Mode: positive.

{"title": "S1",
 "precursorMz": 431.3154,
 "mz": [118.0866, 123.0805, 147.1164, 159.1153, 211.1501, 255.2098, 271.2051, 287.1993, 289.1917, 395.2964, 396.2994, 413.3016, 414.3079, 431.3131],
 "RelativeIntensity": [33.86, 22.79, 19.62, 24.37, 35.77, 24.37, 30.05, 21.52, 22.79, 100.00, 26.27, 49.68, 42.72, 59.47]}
Ion formula probably C27H43O4+. It comes off at 4.4 min.

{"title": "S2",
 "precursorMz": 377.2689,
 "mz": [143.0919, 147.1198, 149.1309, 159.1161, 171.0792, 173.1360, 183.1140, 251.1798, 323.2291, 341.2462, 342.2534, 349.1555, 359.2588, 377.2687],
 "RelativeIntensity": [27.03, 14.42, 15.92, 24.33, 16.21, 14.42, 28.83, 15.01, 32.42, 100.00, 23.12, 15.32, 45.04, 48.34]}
The ion is C23H37O4+. This scan alone may not settle the call. It comes off at 4.5 min.

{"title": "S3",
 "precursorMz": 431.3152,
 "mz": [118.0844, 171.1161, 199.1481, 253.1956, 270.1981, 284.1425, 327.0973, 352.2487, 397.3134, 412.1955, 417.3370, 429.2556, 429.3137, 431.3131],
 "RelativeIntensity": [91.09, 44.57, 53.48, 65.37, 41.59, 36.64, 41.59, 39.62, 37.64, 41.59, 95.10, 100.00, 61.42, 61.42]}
Ion formula probably C27H43O4+. Some main peaks are unassigned, so the spectrum may be mixed. It comes off at 4.4 min.

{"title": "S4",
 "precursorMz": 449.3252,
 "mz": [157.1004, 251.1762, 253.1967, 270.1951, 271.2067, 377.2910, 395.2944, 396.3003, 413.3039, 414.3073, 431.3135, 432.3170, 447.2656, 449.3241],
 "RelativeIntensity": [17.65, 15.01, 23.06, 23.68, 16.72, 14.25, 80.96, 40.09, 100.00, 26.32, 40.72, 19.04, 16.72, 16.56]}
The ion is C27H45O5+. It comes off at 4.4 min.

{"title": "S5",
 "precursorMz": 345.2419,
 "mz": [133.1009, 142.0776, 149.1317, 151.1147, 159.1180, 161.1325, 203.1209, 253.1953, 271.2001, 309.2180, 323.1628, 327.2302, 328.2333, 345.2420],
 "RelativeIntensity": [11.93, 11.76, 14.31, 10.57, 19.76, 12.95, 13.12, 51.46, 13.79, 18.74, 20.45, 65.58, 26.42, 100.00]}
The ion is C22H33O3+. It comes off at 4.4 min.

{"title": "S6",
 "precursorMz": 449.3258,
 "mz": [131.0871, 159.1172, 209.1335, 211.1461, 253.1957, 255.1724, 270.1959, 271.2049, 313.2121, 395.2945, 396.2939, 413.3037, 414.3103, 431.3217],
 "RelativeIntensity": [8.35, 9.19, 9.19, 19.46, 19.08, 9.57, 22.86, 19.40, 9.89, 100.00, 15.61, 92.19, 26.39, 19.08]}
The ion is C27H45O5+. It comes off at 4.5 min.

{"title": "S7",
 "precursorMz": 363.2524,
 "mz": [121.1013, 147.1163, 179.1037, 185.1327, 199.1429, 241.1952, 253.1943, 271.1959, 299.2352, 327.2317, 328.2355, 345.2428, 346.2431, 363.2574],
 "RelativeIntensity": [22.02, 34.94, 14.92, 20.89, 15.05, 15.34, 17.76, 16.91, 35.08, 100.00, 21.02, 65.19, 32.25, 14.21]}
The ion is C22H35O4+. It comes off at 4.4 min.

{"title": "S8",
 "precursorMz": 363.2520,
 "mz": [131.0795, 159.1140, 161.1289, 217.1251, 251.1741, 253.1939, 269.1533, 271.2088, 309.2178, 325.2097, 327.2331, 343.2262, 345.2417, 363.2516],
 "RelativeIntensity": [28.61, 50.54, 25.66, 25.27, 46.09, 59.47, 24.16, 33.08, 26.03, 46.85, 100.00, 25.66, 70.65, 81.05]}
C22H35O4+; most likely C22H34O4 as [M+H]+. No structure assigned. Some main peaks are unassigned, so the spectrum may be mixed. It comes off at 4.5 min.

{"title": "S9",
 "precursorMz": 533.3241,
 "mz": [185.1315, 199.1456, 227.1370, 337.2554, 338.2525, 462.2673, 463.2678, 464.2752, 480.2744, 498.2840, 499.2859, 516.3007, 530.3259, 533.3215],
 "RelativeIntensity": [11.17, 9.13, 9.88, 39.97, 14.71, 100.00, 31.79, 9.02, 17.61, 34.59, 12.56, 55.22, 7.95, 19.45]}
The ion is C26H49N2O7S+. It comes off at 4.6 min.

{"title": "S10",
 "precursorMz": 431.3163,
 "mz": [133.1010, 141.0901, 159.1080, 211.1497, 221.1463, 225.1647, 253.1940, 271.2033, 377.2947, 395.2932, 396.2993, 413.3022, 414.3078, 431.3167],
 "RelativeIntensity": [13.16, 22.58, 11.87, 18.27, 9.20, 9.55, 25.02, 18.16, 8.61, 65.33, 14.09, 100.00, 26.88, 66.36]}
Low-mass fragments fit 141.0901 C8H13O2+, 133.1010 C10H13+. It comes off at 4.5 min.

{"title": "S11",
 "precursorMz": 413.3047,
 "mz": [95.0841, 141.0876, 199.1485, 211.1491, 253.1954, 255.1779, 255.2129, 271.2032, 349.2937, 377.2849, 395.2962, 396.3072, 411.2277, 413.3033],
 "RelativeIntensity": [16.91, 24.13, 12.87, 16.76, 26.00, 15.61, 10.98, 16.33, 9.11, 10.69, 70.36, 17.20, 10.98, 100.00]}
Ion formula probably C27H41O3+. It comes off at 4.5 min.

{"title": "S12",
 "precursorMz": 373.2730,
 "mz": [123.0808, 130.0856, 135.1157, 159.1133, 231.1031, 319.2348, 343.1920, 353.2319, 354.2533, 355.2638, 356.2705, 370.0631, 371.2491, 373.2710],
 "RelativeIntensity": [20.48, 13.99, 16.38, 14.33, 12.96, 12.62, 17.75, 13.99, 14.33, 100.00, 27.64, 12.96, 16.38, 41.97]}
Ion formula probably C24H37O3+. It comes off at 4.4 min.

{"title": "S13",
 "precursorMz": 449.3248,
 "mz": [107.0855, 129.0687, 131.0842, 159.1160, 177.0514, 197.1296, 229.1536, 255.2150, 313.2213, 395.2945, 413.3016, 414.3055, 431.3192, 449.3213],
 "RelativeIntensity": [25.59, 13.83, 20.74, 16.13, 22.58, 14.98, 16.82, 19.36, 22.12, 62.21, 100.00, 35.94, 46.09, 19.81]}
The ion is C27H45O5+. It comes off at 4.4 min.

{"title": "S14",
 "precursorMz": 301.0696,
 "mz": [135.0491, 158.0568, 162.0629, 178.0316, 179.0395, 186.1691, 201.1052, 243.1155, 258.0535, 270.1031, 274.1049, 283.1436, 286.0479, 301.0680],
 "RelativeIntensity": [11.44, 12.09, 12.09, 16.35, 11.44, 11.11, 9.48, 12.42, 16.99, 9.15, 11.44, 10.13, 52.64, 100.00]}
Unassigned. It comes off at 4.5 min.

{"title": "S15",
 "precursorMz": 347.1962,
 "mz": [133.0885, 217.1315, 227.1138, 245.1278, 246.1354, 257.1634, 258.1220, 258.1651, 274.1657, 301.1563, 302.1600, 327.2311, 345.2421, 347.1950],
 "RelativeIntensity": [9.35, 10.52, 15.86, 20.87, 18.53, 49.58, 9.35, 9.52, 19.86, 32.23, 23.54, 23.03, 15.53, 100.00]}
Ion formula probably C19H27N2O4+. This scan alone may not settle the call. It comes off at 4.5 min.

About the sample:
Species: Mus musculus
Mass spectrometer: maXis
Run details: health: autism spectrum disorder model
Title: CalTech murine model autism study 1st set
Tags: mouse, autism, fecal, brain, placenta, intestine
